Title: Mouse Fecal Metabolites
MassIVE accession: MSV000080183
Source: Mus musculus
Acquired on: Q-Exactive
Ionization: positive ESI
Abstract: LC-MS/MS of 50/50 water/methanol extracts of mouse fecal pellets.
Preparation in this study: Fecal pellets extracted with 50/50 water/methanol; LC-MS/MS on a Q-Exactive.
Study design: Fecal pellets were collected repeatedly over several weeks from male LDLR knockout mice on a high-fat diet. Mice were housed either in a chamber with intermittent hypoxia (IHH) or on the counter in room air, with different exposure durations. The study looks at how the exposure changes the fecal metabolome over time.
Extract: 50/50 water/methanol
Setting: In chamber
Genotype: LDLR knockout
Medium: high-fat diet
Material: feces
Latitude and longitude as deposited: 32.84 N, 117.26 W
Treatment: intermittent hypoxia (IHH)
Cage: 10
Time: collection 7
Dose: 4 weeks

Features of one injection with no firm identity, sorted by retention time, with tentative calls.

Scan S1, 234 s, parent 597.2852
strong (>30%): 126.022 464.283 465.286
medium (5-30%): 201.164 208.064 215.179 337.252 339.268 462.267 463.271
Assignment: Likely Taurochenodeoxycholic acid 3-sulfate, CC(CCC(=O)NCCS(=O)(=O)O)C1CCC2C3C(O)CC4CC(OS(=O)(=O)O)CCC4(C)C3CCC12C or a close isomer (C26H45NO9S2, [M+NH4]+). Likely class: Steroids and steroid derivatives. (p = 0.89).
Peaks:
- m/z 463.271 C23H43O7S+
- m/z 339.268 C24H35O+
- m/z 215.179 C16H23+
- m/z 208.064 C7H14NO4S+
- m/z 201.164 C15H21+
- m/z 126.022 C2H8NO3S+
Possible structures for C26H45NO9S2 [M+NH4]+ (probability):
- Taurochenodeoxycholic acid 3-sulfate, CC(CCC(=O)NCCS(=O)(=O)O)C1CCC2C3C(O)CC4CC(OS(=O)(=O)O)CCC4(C)C3CCC12C: 38%
- Taurochenodeoxycholic acid 7-sulfate, CC(CCC(=O)NCCS(=O)(=O)O)C1CCC2C3C(OS(=O)(=O)O)CC4CC(O)CCC4(C)C3CCC12C: 12%
- taurodeoxycholic acid 3-sulfate, CC(CCC(=O)NCCS(=O)(=O)O)C1CCC2C3CCC4CC(OS(=O)(=O)O)CCC4(C)C3CC(O)C12C: 9%
- something else: 41%

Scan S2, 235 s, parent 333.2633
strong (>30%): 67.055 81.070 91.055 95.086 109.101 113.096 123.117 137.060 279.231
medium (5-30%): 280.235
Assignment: Likely formula C18H36O5 ([M+H]+, ion C18H37O5+). Likely class: Fatty Acyls. This scan alone may not settle the call. (p = 0.92).
Peaks:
- m/z 279.231 C18H31O2+
- m/z 137.060 C8H9O2+
- m/z 123.117 C9H15+
- m/z 113.096 C7H13O+
- m/z 109.101 C8H13+
- m/z 95.086 C7H11+
- m/z 91.055 C7H7+
- m/z 81.070 C6H9+
- m/z 67.055 C5H7+

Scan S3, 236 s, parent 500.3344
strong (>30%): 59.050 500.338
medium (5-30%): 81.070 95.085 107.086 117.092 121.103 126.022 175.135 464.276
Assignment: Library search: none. No confident formula. Small ions: 117.092 C6H13O2+, 107.086 C8H11+, 95.085 C7H11+, 81.070 C6H9+, 59.050 C3H7O+.

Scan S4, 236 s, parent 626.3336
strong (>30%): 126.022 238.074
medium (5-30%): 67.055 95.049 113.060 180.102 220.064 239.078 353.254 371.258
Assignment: Tentative composition C30H53NNaO9S+. Another ion of the same compound would help confirm this. (p = 0.64).
Peaks:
- m/z 238.074 C8H16NO5S+
- m/z 220.064 C8H14NO4S+
- m/z 180.102 C10H14NO2+
- m/z 126.022 C2H8NO3S+
- m/z 113.060 C6H9O2+
- m/z 95.049 C6H7O+
- m/z 67.055 C5H7+

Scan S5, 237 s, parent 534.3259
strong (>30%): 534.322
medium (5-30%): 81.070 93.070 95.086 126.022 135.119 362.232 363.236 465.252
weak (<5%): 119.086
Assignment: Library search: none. No confident formula. Small ions: 119.086 C9H11+, 95.086 C7H11+, 93.070 C7H9+, 81.070 C6H9+.

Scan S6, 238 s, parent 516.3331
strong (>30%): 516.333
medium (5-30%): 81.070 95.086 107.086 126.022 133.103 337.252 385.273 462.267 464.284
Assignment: Tentative composition C27H50NO6S+. Another ion of the same compound would help confirm this. (p = 0.61).
Peaks:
- m/z 516.333 C27H50NO6S+ (precursor)
- m/z 464.284 C26H42NO4S+
- m/z 385.273 C25H37O3+
- m/z 337.252 C24H33O+
- m/z 133.103 C7H17S+
- m/z 126.022 C2H8NO3S+
- m/z 107.086 C8H11+
- m/z 95.086 C7H11+
- m/z 81.070 C6H9+

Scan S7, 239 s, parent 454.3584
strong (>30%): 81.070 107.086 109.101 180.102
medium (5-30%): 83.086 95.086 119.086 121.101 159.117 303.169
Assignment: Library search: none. No confident formula. Small ions: 159.117 C12H15+, 121.101 C9H13+, 119.086 C9H11+, 109.101 C8H13+, 107.086 C8H11+, 95.086 C7H11+, 83.086 C6H11+, 81.070 C6H9+.

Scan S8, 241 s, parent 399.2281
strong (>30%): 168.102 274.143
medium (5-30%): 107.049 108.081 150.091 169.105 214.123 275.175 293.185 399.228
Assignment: Likely formula C23H30N2O4 ([M+H]+, ion C23H31N2O4+). (p = 0.84).
Peaks:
- m/z 399.228 C23H31N2O4+ (precursor)
- m/z 293.185 C16H25N2O3+
- m/z 275.175 C16H23N2O2+
- m/z 274.143 C16H20NO3+
- m/z 214.123 C14H16NO+
- m/z 168.102 C9H14NO2+
- m/z 150.091 C9H12NO+
- m/z 108.081 C7H10N+
- m/z 107.049 C7H7O+

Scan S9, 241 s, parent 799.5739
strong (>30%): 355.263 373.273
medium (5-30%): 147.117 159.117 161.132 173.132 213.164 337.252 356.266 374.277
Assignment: Tentative composition C48H79O9+. Another ion of the same compound would help confirm this. (p = 0.90).
Peaks:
- m/z 373.273 C24H37O3+
- m/z 355.263 C24H35O2+
- m/z 337.252 C24H33O+
- m/z 213.164 C16H21+
- m/z 173.132 C13H17+
- m/z 161.132 C12H17+
- m/z 159.117 C12H15+
- m/z 147.117 C11H15+

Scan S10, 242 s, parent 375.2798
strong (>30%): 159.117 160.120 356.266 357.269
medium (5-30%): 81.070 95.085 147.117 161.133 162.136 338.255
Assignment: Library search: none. No confident formula. Small ions: 161.133 C12H17+, 159.117 C12H15+, 147.117 C11H15+, 95.085 C7H11+, 81.070 C6H9+.

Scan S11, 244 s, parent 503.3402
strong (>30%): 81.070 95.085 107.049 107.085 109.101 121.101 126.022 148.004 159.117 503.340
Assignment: The ion is C30H47O6+. (p = 1.00).
Peaks:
- m/z 503.340 C30H47O6+ (precursor)
- m/z 159.117 C12H15+
- m/z 121.101 C9H13+
- m/z 109.101 C8H13+
- m/z 107.085 C8H11+
- m/z 107.049 C7H7O+
- m/z 95.085 C7H11+
- m/z 81.070 C6H9+

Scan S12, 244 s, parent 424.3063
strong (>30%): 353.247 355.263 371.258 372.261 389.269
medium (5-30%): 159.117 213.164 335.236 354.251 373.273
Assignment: Likely formula C24H38O5 ([M+NH4]+, ion C24H42NO5+). Likely class: Steroids and steroid derivatives. (p = 1.00).
Peaks:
- m/z 389.269 C24H37O4+
- m/z 371.258 C24H35O3+
- m/z 353.247 C24H33O2+
- m/z 335.236 C24H31O+
- m/z 213.164 C16H21+
- m/z 159.117 C12H15+
Possible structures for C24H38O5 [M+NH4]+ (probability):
- 3-alpha-7-beta-12-keto, CC(CCC(=O)O)C1CCC2C3C(O)CC4CC(O)CCC4(C)C3CC(=O)C12C: 30%
- CC(CCC(=O)O)C1CCC2C3C(O)CC4CC(O)CCC4(C)C3C(=O)CC12C: 6%
- CC(CCC(=O)O)C1CCC2C3CCC4CC(O)CCC4(C)C3C(O)C(=O)C12C: 5%
- 6beta,12alpha-Dihydroxy-3-oxo-5beta-cholan-24-oic Acid, CC(CCC(=O)O)C1CCC2C3CC(O)C4CC(=O)CCC4(C)C3CC(O)C12C: 5%
- CC(CCC(=O)O)C1CCC2C3CCC4CC(O)CC(=O)C4(C)C3CC(O)C12C: 4%
- something else: 50%

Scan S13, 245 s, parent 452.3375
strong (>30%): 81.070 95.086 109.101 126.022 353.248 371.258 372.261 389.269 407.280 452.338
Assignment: Tentative composition C26H46NO5+. (p = 0.55).
Peaks:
- m/z 452.338 C26H46NO5+ (precursor)
- m/z 407.280 C24H39O5+
- m/z 389.269 C24H37O4+
- m/z 371.258 C24H35O3+
- m/z 353.248 C24H33O2+
- m/z 109.101 C8H13+
- m/z 95.086 C7H11+
- m/z 81.070 C6H9+

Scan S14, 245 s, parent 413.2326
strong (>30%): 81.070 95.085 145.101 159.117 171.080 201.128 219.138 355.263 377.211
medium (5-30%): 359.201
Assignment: Tentative composition C25H33O5+. (p = 0.78).
Peaks:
- m/z 377.211 C25H29O3+
- m/z 359.201 C25H27O2+
- m/z 219.138 C14H19O2+
- m/z 201.128 C14H17O+
- m/z 171.080 C12H11O+
- m/z 159.117 C12H15+
- m/z 145.101 C11H13+
- m/z 95.085 C7H11+
- m/z 81.070 C6H9+

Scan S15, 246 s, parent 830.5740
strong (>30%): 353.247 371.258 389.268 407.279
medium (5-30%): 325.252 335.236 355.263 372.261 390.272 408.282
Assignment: Likely 3-Dehydrocholic acid, CC(CCC(=O)O)C1CCC2C3C(O)CC4CC(=O)CCC4(C)C3CC(O)C12C or a close isomer (C24H38O5, [2M+NH4]+). Likely class: Steroids and steroid derivatives. Another ion of the same compound would help confirm this. (p = 0.77).
Peaks:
- m/z 407.279 C24H39O5+
- m/z 389.268 C24H37O4+
- m/z 371.258 C24H35O3+
- m/z 355.263 C24H35O2+
- m/z 353.247 C24H33O2+
- m/z 335.236 C24H31O+
- m/z 325.252 C23H33O+

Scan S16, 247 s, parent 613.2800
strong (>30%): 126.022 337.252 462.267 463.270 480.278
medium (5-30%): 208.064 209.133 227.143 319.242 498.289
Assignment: [M+NH4]+ of C26H45NO10S2; a weak lead is 3-Sulfocholyltaurine, CC(CCC(=O)NCCS(=O)(=O)O)C1CCC2C3C(O)CC4CC(OS(=O)(=O)O)CCC4(C)C3CC(O)C12C or something close to it. Likely class: Steroids and steroid derivatives. (p = 0.52).
Peaks:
- m/z 498.289 C23H48NO6S2+
- m/z 227.143 C16H19O+
- m/z 208.064 C7H14NO4S+
- m/z 126.022 C2H8NO3S+
Possible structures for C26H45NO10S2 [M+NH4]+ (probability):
- 3-Sulfocholyltaurine, CC(CCC(=O)NCCS(=O)(=O)O)C1CCC2C3C(O)CC4CC(OS(=O)(=O)O)CCC4(C)C3CC(O)C12C: 28%
- CC(CCC(=O)NCCS(=O)(=O)O)C1CCC2C3C(OS(=O)(=O)O)CC4CC(O)CCC4(C)C3CC(O)C12C: 14%
- CC(CCC(=O)NCCS(=O)(=O)O)C1CCC2C3C(O)CC4CC(O)CCC4(C)C3CC(OS(=O)(=O)O)C12C (in silico): 3%
- something else: 55%

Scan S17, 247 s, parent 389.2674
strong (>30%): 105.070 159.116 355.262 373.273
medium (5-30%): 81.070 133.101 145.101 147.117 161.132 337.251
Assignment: The ion is C24H37O4+. Likely class: Steroids and steroid derivatives. (p = 0.99).
Peaks:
- m/z 161.132 C12H17+
- m/z 159.116 C12H15+
- m/z 147.117 C11H15+
- m/z 145.101 C11H13+
- m/z 133.101 C10H13+
- m/z 105.070 C8H9+
- m/z 81.070 C6H9+

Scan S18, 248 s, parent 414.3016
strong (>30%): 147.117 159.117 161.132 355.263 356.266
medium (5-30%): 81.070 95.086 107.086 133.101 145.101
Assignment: [M+H-2H2O]+ of C26H43NO5; a weak lead is Glycoursodeoxycholic acid, CC(CCC(=O)NCC(=O)O)C1CCC2C3C(O)CC4CC(O)CCC4(C)C3CCC12C or something close to it. Likely class: Steroids and steroid derivatives. (p = 0.69).
Peaks:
- m/z 355.263 C24H35O2+
- m/z 161.132 C12H17+
- m/z 159.117 C12H15+
- m/z 147.117 C11H15+
- m/z 145.101 C11H13+
- m/z 133.101 C10H13+
- m/z 107.086 C8H11+
- m/z 95.086 C7H11+
- m/z 81.070 C6H9+
Possible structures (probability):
- Glycoursodeoxycholic acid, CC(CCC(=O)NCC(=O)O)C1CCC2C3C(O)CC4CC(O)CCC4(C)C3CCC12C as [M+H-2H2O]+: 20%
- Glycohyodeoxycholic acid, CC(CCC(=O)NCC(=O)O)C1CCC2C3CC(O)C4CC(O)CCC4(C)C3CCC12C as [M+H-2H2O]+: 8%
- CC(CCC(=O)O)C1CCC2C3C(O)CC4CC(OC(=O)CN)CCC4(C)C3CCC12C as [M+H-2H2O]+: 7%
- CC(CCC(=O)NCC(=O)O)C1CCC2C3CC=C4CC(O)CCC4(C)C3CCC12C as [M+H-H2O]+: 4%
- something else: 61%

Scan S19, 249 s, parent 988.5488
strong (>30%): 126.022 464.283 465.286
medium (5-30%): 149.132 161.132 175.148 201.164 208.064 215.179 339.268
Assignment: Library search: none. No confident formula. Small ions: 149.132 C11H17+.

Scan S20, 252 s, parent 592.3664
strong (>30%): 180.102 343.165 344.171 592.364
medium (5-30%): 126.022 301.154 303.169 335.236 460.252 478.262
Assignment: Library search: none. No confident formula.

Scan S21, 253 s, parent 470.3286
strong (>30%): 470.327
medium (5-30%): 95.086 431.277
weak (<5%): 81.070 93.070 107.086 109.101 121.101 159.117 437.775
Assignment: Tentative composition C29H44NO4+. Another ion of the same compound would help confirm this. (p = 0.73).
Peaks:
- m/z 470.327 C29H44NO4+ (precursor)
- m/z 159.117 C12H15+
- m/z 121.101 C9H13+
- m/z 109.101 C8H13+
- m/z 107.086 C8H11+
- m/z 95.086 C7H11+
- m/z 93.070 C7H9+
- m/z 81.070 C6H9+

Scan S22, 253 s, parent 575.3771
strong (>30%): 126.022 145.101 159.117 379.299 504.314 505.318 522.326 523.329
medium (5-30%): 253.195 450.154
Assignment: [M+NH4]+ of C29H51NO7S; a weak lead is CC(CCCC(C)C1CCC2C3C(O)CC4CC(O)CCC4(C)C3CC(O)C12C)C(=O)NCCS(=O)(=O)O or something close to it. Likely class: Steroids and steroid derivatives. (p = 0.52).
Peaks:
- m/z 522.326 C29H48NO5S+
- m/z 504.314 C29H46NO4S+
- m/z 253.195 C19H25+
- m/z 159.117 C12H15+
- m/z 145.101 C11H13+
- m/z 126.022 C2H8NO3S+
Possible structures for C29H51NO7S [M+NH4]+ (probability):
- CC(CCCC(C)C1CCC2C3C(O)CC4CC(O)CCC4(C)C3CC(O)C12C)C(=O)NCCS(=O)(=O)O: 27%
- CC(CCCC(C)C1CCC2C3C(O)CC4CC(O)CC(O)C4(C)C3CCC12C)C(=O)NCCS(=O)(=O)O: 3%
- something else: 70%

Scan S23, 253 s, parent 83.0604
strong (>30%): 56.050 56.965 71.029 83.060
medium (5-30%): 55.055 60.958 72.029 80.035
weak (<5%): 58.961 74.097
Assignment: The ion is C4H7N2+. This scan alone may not settle the call.

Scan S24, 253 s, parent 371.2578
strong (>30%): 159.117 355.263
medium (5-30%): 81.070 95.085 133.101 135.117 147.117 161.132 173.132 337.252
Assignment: The ion is C24H35O3+. Likely class: Steroids and steroid derivatives. (p = 0.96).
Peaks:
- m/z 173.132 C13H17+
- m/z 161.132 C12H17+
- m/z 159.117 C12H15+
- m/z 147.117 C11H15+
- m/z 135.117 C10H15+
- m/z 133.101 C10H13+
- m/z 95.085 C7H11+
- m/z 81.070 C6H9+
Possible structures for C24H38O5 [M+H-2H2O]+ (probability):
- CC(CCC(=O)O)C1CCC2C3C(O)C(=O)C4CC(O)CCC4(C)C3CCC12C: 10%
- something else: 90%

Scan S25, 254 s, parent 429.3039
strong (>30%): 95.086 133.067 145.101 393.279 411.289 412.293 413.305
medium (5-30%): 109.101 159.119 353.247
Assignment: The ion is C27H41O4+. This scan alone may not settle the call. (p = 0.97).
Peaks:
- m/z 411.289 C27H39O3+
- m/z 393.279 C27H37O2+
- m/z 353.247 C24H33O2+
- m/z 145.101 C11H13+
- m/z 109.101 C8H13+
- m/z 95.086 C7H11+
Possible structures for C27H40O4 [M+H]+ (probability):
- CC(=O)OC1CC2C3(C)CCCC(C)(C)C3CCC2(C)C2CC=C(C=O)C(C=O)C12C: 7%
- C=C1CCC(O)CC1=CC=C1CCCC2(C)C1CCC2C(C)CC1CC(C)(O)C(=O)O1: 5%
- something else: 88%

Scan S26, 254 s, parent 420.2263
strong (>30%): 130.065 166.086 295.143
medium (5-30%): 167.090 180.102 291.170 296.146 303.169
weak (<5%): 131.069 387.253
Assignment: Tentative composition C25H30N3O3+. (p = 0.61).
Peaks:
- m/z 303.169 C17H23N2O3+
- m/z 295.143 C18H19N2O2+
- m/z 291.170 C16H23N2O3+
- m/z 180.102 C10H14NO2+
- m/z 166.086 C9H12NO2+
- m/z 130.065 C9H8N+

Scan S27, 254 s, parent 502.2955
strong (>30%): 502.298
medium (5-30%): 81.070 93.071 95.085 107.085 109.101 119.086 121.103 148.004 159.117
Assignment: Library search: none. Ranked ion formulas (unconfirmed): C32H40NO4+ (91% of fragment height). Small ions: 159.117 C12H15+, 121.103 C9H13+, 119.086 C9H11+, 109.101 C8H13+, 107.085 C8H11+, 95.085 C7H11+, 93.071 C7H9+, 81.070 C6H9+.

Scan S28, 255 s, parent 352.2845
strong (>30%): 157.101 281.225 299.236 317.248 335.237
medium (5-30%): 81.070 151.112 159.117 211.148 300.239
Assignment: Likely formula C21H34O3 ([M+NH4]+, ion C21H38NO3+). Likely class: Steroids and steroid derivatives. (p = 0.74).
Peaks:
- m/z 317.248 C21H33O2+
- m/z 299.236 C21H31O+
- m/z 281.225 C21H29+
- m/z 159.117 C12H15+
- m/z 157.101 C12H13+
- m/z 151.112 C10H15O+
- m/z 81.070 C6H9+
Possible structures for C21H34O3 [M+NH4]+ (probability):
- CC(=O)C1CCC2C3CC(O)C4CC(O)CCC4(C)C3CCC12C: 34%
- 5alpha-pregnan-3alpha,11beta-diol-20-one, CC(=O)C1CCC2C3CCC4CC(O)CCC4(C)C3C(O)CC12C: 24%
- CC(=O)C1(O)CCC2C3CCC4CC(O)CCC4(C)C3CCC21C: 7%
- 3alpha,12alpha-Dihydroxy-5beta-pregnan-20-one, CC(=O)C1CCC2C3CCC4CC(O)CCC4(C)C3CC(O)C12C: 6%
- CCC1C(=O)CC2C3CCC4CC(O)C(O)CC4(C)C3CCC12C: 3%
- something else: 26%

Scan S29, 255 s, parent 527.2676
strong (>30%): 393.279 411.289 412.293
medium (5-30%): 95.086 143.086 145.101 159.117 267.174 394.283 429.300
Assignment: Likely formula C27H42O8S ([M+H]+, ion C27H43O8S+). Likely class: Steroids and steroid derivatives. (p = 0.76).
Peaks:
- m/z 429.300 C27H41O4+
- m/z 411.289 C24H43O3S+
- m/z 393.279 C24H41O2S+
- m/z 267.174 C19H23O+
- m/z 159.117 C12H15+
- m/z 145.101 C11H13+
- m/z 143.086 C11H11+
- m/z 95.086 C7H11+

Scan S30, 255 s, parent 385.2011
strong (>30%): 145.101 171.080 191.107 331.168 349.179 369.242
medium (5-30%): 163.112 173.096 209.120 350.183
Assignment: Tentative composition C23H29O5+. (p = 0.90).
Peaks:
- m/z 349.179 C23H25O3+
- m/z 331.168 C23H23O2+
- m/z 191.107 C12H15O2+
- m/z 173.096 C12H13O+
- m/z 171.080 C12H11O+
- m/z 163.112 C11H15O+
- m/z 145.101 C11H13+

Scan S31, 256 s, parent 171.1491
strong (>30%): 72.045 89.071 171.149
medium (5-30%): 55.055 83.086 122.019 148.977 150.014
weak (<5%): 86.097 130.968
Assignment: [M+H]+ of C9H18N2O; best candidate, uncertain: 3-Cyclohexyl-1,1-dimethylurea, CN(C)C(=O)NC1CCCCC1. (p = 0.62).
Peaks:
- m/z 171.149 C9H19N2O+ (precursor)
- m/z 89.071 C3H9N2O+
- m/z 86.097 C5H12N+
- m/z 83.086 C6H11+
- m/z 72.045 C3H6NO+
- m/z 55.055 C4H7+
Possible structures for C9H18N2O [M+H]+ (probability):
- 3-Cyclohexyl-1,1-dimethylurea, CN(C)C(=O)NC1CCCCC1: 62%
- something else: 38%

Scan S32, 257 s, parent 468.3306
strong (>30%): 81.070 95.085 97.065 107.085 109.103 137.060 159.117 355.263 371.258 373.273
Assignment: Tentative composition C26H46NO6+. Likely class: Steroids and steroid derivatives. (p = 0.70).
Peaks:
- m/z 373.273 C24H37O3+
- m/z 371.258 C24H35O3+
- m/z 355.263 C24H35O2+
- m/z 159.117 C12H15+
- m/z 137.060 C8H9O2+
- m/z 109.103 C8H13+
- m/z 107.085 C8H11+
- m/z 97.065 C6H9O+
- m/z 95.085 C7H11+
- m/z 81.070 C6H9+

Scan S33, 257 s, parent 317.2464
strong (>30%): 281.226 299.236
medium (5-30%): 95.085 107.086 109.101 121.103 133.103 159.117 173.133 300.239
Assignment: [M+H]+ of C21H32O2; a weak lead is pregnenolone, CC(=O)C1CCC2C3CC=C4CC(O)CCC4(C)C3CCC12C or something close to it. Likely class: Steroids and steroid derivatives. (p = 0.65).
Peaks:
- m/z 299.236 C21H31O+
- m/z 281.226 C21H29+
- m/z 173.133 C13H17+
- m/z 159.117 C12H15+
- m/z 121.103 C9H13+
- m/z 109.101 C8H13+
- m/z 107.086 C8H11+
- m/z 95.085 C7H11+
Possible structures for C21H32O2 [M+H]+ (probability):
- pregnenolone, CC(=O)C1CCC2C3CC=C4CC(O)CCC4(C)C3CCC12C: 37%
- CC(=O)C1CCC2C3CC=C4CCCC(O)C4(C)C3CCC12C: 5%
- something else: 58%

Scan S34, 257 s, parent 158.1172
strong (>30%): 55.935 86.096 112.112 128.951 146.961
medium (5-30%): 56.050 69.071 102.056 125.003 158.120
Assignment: Likely formula C8H15NO2 ([M+H]+, ion C8H16NO2+).
